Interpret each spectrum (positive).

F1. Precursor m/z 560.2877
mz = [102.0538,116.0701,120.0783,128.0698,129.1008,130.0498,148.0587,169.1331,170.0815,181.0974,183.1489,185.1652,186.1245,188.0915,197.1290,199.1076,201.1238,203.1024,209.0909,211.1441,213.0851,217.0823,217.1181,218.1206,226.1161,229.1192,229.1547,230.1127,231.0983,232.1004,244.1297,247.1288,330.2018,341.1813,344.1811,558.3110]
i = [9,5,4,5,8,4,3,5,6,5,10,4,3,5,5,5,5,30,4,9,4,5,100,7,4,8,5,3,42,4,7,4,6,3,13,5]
Likely formula C24H41N5O10 ([M+H]+, ion C24H42N5O10+). Likely class: Polypeptides. A better scan would help confirm this. Estimated probability 0.90. Elutes at 3.9 min.
Assigned peaks: m/z 344.1811 C15H26N3O6+; m/z 217.1181 C9H17N2O4+; m/z 213.0851 C9H13N2O4+; m/z 211.1441 C11H19N2O2+; m/z 203.1024 C8H15N2O4+; m/z 199.1076 C9H15N2O3+; m/z 185.1652 C10H21N2O+; m/z 183.1489 C10H19N2O+; m/z 181.0974 C9H13N2O2+; m/z 170.0815 C8H12NO3+; m/z 169.1331 C9H17N2O+; m/z 129.1008 C6H13N2O+; m/z 128.0698 C6H10NO2+; m/z 116.0701 C5H10NO2+; m/z 102.0538 C4H8NO2+
Ranked candidates for C24H41N5O10 [M+H]+: CCC(C)C(NC(=O)C(CCC(=O)O)NC(=O)C(N)C(C)O)C(=O)N1CCCC1C(=O)NC(C(=O)O)C(C)O (in silico): 11%; CC(C)CC(NC(=O)C(CCC(=O)O)NC(=O)C(N)C(C)O)C(=O)N1CCCC1C(=O)NC(C(=O)O)C(C)O (in silico): 7%; not listed: 82%

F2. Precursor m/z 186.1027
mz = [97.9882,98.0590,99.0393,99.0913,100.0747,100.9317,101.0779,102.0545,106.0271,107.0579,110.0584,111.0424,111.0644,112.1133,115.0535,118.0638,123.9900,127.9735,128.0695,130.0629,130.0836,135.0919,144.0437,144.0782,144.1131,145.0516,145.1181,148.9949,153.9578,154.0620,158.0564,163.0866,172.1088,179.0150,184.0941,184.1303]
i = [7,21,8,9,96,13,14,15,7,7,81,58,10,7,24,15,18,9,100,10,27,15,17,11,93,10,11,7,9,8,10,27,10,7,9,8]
Unknown. Elutes at 5.6 min.

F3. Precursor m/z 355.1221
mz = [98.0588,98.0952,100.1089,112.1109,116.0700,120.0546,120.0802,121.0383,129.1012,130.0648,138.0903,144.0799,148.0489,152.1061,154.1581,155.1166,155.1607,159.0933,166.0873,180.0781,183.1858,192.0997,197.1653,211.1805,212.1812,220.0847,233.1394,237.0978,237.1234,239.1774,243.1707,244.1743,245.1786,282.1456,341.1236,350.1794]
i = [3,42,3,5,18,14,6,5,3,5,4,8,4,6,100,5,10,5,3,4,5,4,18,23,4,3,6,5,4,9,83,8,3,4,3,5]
Fragments with one fitting formula: 154.1581 C10H20N+, 116.0700 C5H10NO2+, 98.0952 C6H12N+. Ranked ion formulas (unconfirmed): C16H24N2O3PS+, score 0.12. Elutes at 5.7 min.

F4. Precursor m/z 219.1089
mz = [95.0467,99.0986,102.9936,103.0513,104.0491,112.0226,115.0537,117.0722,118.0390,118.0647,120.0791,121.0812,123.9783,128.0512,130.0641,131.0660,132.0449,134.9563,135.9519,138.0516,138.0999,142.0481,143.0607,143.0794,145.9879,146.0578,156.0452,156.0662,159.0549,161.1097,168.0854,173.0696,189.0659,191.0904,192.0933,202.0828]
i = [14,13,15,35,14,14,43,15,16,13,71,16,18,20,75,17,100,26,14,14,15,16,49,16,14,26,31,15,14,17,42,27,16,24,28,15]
Losses from the precursor: NH3 to 202.0828. Ranked ion formulas (unconfirmed): C12H15N2O2+, score 0.42. Elutes at 6.0 min.

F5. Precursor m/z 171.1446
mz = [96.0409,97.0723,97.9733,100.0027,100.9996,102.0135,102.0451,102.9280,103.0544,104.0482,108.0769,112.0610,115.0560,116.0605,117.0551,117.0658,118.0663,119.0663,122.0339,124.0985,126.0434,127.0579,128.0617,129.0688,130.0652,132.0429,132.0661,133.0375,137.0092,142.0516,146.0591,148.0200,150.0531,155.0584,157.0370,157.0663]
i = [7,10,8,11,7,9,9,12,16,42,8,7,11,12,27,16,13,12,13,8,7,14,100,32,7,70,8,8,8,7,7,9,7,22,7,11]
Unassigned. Elutes at 6.2 min.

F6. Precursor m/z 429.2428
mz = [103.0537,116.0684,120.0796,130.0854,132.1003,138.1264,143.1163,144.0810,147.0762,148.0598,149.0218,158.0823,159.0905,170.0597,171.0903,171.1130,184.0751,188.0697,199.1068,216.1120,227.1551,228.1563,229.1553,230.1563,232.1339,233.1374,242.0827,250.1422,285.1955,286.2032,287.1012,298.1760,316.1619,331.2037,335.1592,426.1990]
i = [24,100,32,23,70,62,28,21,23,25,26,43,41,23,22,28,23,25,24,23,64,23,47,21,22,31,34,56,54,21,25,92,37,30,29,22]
Best ion formula, uncertain: C23H33N4O4+. A better scan would help confirm this. Estimated probability 0.57. Elutes at 6.4 min.
Assigned peaks: m/z 316.1619 C17H22N3O3+ (loss of C6H11NO); m/z 287.1012 C15H15N2O4+ (loss of C8H18N2); m/z 285.1955 C18H25N2O+ (loss of C5H8N2O3); m/z 250.1422 C14H20NO3+ (loss of C9H13N3O); m/z 233.1374 C12H17N4O+ (loss of C11H16O3); m/z 232.1339 C14H18NO2+ (loss of C9H15N3O2); m/z 227.1551 C15H19N2+; m/z 216.1120 C12H14N3O+; m/z 199.1068 C9H15N2O3+; m/z 188.0697 C11H10NO2+; m/z 184.0751 C12H10NO+; m/z 171.1130 C8H15N2O2+; m/z 171.0903 C11H11N2+; m/z 170.0597 C11H8NO+; m/z 159.0905 C10H11N2+; m/z 149.0218 C8H5O3+; m/z 148.0598 C5H10NO4+; m/z 147.0762 C5H11N2O3+; m/z 144.0810 C10H10N+; m/z 143.1163 C7H15N2O+; m/z 138.1264 C9H16N+; m/z 132.1003 C6H14NO2+; m/z 130.0854 C6H12NO2+; m/z 103.0537 C8H7+

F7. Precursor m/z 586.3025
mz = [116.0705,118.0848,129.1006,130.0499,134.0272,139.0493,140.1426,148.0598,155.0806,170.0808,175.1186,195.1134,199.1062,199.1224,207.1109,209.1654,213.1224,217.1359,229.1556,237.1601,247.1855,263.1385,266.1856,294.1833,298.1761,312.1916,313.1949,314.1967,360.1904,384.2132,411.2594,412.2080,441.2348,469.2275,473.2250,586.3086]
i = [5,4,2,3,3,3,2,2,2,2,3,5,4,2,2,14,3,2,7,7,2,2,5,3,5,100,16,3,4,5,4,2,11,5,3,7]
Likely formula C26H43N5O10 ([M+H]+, ion C26H44N5O10+). Estimated probability 0.75. Elutes at 6.4 min.
Assigned peaks: m/z 586.3086 C26H44N5O10+ (precursor); m/z 469.2275 C21H33N4O8+ (loss of C5H11NO2); m/z 209.1654 C12H21N2O+; m/z 199.1062 C9H15N2O3+; m/z 116.0705 C5H10NO2+

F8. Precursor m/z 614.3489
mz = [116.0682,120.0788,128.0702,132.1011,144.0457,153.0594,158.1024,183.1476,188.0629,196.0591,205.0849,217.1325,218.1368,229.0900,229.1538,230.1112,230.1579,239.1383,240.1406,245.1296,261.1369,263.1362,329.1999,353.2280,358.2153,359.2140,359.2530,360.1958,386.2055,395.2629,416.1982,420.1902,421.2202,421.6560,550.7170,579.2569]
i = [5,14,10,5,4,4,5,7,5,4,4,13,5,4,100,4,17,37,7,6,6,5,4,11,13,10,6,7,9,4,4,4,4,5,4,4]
Likely formula C32H47N5O7 ([M+H]+, ion C32H48N5O7+). A better scan would help confirm this. Estimated probability 0.90. Elutes at 7.2 min.
Assigned peaks: m/z 358.2153 C25H28NO+; m/z 261.1369 C18H17N2+; m/z 239.1383 C12H19N2O3+; m/z 230.1112 C9H16N3O4+; m/z 229.1538 C11H21N2O3+; m/z 217.1325 C13H17N2O+; m/z 183.1476 C10H19N2O+; m/z 158.1024 C5H12N5O+; m/z 132.1011 C6H14NO2+; m/z 128.0702 C6H10NO2+

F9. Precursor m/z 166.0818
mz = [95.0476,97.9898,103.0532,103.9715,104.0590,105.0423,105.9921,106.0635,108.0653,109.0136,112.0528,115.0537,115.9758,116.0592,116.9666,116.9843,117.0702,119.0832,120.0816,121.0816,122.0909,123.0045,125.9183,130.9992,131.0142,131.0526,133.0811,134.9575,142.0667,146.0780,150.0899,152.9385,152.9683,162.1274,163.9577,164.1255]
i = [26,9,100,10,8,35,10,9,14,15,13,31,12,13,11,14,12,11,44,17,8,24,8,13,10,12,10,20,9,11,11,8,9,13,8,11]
Unassigned. Elutes at 7.5 min.

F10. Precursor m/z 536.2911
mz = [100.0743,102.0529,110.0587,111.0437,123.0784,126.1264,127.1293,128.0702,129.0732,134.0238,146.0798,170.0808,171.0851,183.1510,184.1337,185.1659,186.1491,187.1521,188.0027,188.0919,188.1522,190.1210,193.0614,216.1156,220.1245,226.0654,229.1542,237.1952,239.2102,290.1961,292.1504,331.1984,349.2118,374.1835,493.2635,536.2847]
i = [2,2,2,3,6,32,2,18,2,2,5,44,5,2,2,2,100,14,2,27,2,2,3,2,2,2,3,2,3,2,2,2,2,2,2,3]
Fragments with one fitting formula: 146.0798 C6H12NO3+, 126.1264 C8H16N+. Elutes at 7.5 min.

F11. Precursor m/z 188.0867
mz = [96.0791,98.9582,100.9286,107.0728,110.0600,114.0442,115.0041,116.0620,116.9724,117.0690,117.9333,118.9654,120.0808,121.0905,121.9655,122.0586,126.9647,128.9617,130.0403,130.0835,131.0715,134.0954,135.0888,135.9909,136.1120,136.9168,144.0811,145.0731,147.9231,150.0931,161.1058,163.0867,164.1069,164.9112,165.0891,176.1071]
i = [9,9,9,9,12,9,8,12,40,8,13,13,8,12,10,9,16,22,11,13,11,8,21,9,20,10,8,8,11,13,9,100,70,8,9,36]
No confident match or formula. Elutes at 8.5 min.

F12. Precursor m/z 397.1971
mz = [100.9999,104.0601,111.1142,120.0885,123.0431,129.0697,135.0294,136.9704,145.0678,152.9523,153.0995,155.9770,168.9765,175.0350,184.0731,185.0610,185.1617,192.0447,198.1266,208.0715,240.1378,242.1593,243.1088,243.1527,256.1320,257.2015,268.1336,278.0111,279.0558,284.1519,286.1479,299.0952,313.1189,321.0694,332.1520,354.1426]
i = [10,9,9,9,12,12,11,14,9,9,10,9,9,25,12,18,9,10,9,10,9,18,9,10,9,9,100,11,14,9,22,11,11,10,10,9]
Best ion formula, uncertain: C19H34NaO5S+. Another ion of the same compound would help confirm this. Estimated probability 0.74. Elutes at 9.1 min.
Assigned peaks: m/z 243.1527 C11H24NaO4+ (loss of C8H10OS); m/z 145.0678 C7H13OS+; m/z 135.0294 C4H7O5+; m/z 129.0697 C10H9+; m/z 123.0431 C7H7O2+

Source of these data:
Organism: Photorhabdus or Xenorhabdus
Mass spectrometer: impact
Preparation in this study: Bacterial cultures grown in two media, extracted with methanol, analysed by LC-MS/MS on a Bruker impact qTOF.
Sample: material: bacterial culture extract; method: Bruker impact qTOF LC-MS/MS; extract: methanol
Data set: PhotoXeno Thai screen
